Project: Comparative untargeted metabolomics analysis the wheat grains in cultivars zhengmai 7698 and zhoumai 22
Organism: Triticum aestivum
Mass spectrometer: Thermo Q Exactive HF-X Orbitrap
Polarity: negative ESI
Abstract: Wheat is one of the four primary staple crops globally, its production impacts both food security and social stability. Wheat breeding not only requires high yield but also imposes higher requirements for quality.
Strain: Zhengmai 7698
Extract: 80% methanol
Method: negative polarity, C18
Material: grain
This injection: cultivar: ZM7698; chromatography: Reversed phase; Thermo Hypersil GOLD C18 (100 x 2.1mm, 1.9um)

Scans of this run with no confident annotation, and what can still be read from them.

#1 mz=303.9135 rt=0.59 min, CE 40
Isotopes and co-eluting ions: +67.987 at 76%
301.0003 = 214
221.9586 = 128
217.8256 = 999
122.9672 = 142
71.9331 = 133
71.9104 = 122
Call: Reads as inorganic or metal-containing ion. (p = 0.65)

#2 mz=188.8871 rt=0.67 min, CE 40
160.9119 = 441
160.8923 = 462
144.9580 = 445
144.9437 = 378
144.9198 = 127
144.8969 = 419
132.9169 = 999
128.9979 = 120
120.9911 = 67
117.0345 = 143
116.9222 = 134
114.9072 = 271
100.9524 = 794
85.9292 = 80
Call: Reads as inorganic or metal-containing ion. (p = 0.80) The spectrum may be mixed.

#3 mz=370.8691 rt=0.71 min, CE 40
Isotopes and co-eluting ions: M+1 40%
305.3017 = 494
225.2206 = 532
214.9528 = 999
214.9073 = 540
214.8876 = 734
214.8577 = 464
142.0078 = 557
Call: Reads as inorganic or metal-containing ion. (p = 0.65)

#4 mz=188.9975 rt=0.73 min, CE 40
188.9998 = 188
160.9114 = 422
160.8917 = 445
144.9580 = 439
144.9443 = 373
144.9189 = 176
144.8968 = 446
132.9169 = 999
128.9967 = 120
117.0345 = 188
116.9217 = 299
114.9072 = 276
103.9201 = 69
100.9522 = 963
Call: Reads as inorganic or metal-containing ion. (p = 0.80) The spectrum may be mixed.

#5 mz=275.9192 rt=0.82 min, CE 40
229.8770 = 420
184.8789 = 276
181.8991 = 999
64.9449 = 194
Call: Reads as inorganic or metal-containing ion. (p = 0.65) The spectrum may be mixed.

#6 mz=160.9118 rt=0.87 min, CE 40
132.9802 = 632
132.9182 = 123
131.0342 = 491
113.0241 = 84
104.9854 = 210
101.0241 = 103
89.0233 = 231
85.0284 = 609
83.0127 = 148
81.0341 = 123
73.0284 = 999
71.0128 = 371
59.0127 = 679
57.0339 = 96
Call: No confident formula. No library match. The spectrum may be mixed.

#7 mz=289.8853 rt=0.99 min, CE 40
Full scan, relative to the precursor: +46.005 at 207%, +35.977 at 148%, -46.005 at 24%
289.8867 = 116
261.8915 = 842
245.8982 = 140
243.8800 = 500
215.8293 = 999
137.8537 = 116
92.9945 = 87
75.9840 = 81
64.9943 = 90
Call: Reads as inorganic or metal-containing ion. (p = 0.65)

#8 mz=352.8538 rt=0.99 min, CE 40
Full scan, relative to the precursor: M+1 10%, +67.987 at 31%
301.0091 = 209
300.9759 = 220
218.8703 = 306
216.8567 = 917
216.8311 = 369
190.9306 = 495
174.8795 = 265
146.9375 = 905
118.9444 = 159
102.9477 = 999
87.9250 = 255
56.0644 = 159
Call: Reads as inorganic or metal-containing ion. (p = 0.65)

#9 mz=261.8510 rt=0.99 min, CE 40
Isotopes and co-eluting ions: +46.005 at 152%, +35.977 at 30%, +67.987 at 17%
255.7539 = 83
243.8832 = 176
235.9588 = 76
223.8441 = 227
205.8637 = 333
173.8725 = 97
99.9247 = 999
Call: Reads as inorganic or metal-containing ion. (p = 0.80)

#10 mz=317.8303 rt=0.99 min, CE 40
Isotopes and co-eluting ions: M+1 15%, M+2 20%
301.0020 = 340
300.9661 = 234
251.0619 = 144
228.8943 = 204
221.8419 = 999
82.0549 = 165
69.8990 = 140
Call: Reads as inorganic or metal-containing ion. (p = 0.65)

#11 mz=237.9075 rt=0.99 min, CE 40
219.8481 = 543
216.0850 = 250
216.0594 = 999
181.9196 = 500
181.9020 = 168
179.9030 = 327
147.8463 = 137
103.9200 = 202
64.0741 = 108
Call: Reads as inorganic or metal-containing ion. (p = 0.65) The spectrum may be mixed.

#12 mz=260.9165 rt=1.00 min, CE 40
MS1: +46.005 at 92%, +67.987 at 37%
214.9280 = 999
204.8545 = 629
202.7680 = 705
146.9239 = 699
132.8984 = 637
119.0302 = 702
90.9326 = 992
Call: Reads as inorganic or metal-containing ion. (p = 0.65)

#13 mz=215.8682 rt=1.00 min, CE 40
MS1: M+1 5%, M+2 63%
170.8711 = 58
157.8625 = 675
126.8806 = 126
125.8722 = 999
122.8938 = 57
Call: Reads as inorganic or metal-containing ion. (p = 0.80)

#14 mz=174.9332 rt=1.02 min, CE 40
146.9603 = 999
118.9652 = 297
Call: Reads as inorganic or metal-containing ion. (p = 0.80) The spectrum may be mixed.

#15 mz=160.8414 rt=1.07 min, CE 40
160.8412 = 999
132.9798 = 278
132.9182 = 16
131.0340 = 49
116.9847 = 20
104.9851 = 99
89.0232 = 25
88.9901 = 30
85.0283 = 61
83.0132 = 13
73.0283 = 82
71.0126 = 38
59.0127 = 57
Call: No confident formula. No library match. The spectrum may be mixed.

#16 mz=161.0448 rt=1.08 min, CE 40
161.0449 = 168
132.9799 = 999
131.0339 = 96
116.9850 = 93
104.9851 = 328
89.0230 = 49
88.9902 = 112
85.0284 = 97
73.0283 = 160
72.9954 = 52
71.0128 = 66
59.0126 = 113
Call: Ion formula C6H9O5-; adduct and structure open. The spectrum may be mixed.

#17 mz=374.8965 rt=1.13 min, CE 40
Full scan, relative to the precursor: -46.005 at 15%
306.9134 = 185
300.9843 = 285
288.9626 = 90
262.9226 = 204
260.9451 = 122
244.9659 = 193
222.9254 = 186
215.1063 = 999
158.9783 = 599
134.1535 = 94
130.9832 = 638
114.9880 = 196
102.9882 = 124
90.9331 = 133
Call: Reads as inorganic or metal-containing ion. (p = 0.65)

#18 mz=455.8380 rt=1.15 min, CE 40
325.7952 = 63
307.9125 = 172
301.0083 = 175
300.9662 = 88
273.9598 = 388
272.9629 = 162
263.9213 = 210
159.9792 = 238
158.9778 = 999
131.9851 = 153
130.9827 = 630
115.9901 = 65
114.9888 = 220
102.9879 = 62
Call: Reads as inorganic or metal-containing ion. (p = 0.65) The spectrum may be mixed.

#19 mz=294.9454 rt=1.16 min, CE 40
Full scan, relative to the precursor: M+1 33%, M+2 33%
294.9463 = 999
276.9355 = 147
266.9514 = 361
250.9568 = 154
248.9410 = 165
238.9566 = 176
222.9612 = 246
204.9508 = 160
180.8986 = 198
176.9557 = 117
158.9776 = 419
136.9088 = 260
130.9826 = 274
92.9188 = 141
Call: Reads as inorganic or metal-containing ion. (p = 0.80)

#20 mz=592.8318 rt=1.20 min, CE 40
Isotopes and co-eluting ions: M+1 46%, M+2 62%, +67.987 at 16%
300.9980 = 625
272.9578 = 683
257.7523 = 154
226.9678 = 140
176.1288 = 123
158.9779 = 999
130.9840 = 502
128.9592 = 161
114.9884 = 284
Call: Reads as inorganic or metal-containing ion. (p = 0.80)

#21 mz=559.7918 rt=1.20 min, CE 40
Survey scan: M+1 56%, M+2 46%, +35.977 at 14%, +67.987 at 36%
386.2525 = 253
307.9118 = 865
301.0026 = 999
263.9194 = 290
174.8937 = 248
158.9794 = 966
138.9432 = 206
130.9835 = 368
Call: Reads as inorganic or metal-containing ion. (p = 0.80)

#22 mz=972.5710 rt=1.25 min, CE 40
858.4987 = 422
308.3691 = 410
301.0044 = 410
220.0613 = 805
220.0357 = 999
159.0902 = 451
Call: Best ion formula, uncertain: C53H82NO15-. The spectrum may be mixed.

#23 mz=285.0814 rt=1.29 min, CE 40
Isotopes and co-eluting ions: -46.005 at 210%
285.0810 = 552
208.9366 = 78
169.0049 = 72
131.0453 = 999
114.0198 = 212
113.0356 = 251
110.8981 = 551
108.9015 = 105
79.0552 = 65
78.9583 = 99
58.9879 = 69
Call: Best ion formula, uncertain: C9H17O10-. This ion alone may not settle the call. Some main peaks are unassigned, so the spectrum may be mixed.

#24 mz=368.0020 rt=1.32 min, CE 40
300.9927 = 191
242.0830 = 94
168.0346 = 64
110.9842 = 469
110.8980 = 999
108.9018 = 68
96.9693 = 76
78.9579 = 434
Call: Reads as inorganic or metal-containing ion. (p = 0.65)

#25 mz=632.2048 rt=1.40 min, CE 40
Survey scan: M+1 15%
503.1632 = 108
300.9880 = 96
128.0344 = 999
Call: Candidate ion formulas, none certain: C34H35NO9P- 0.10. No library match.

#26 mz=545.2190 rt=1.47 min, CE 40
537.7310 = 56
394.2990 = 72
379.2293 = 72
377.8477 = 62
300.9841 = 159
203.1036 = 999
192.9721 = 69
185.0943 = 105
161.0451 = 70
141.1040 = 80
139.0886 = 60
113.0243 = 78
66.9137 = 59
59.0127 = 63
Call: No confident formula. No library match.

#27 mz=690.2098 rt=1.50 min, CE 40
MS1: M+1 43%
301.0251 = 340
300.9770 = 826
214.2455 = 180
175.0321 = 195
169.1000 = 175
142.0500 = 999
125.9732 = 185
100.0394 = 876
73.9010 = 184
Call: No confident formula. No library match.

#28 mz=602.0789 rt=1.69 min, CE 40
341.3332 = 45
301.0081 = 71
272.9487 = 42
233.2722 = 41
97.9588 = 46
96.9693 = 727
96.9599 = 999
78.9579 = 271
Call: Reads as inorganic or metal-containing ion. (p = 0.80) The spectrum may be mixed.

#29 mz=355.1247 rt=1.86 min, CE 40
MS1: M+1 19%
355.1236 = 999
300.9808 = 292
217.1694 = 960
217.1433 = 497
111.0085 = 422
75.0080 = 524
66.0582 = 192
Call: Best ion formula, uncertain: C13H23O11-. This ion alone may not settle the call.
